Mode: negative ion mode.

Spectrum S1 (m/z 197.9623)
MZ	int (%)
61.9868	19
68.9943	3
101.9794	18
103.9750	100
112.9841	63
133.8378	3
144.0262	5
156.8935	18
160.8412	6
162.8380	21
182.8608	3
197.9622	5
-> Likely inorganic or metal-containing ion. Eluted at 35.9 min. Energy setting: 21.5.

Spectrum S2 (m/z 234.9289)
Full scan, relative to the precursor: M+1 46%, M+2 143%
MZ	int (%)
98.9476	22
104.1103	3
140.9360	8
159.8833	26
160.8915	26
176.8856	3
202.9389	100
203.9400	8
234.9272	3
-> Likely inorganic or metal-containing ion. Eluted at 35.9 min. Energy setting: 21.5.

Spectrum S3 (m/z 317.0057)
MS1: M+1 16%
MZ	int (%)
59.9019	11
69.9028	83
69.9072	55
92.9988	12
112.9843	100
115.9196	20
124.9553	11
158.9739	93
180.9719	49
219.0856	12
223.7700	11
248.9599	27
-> Likely inorganic or metal-containing ion. Eluted at 35.9 min. Energy setting: 21.5.

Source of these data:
Source: Solanum lycopersicum
Acquired on: Thermo Q Exactive Plus Orbitrap
Run details: treatment: control (no waterlogging); extract: isopropanol/chloroform/methanol lipid extraction; material: roots; method: C30 reversed phase, negative mode; strain: Moneymaker; chromatography: Reversed phase; Thermo Accucore C30 (150 x 2.1mm,2.6um)
Study: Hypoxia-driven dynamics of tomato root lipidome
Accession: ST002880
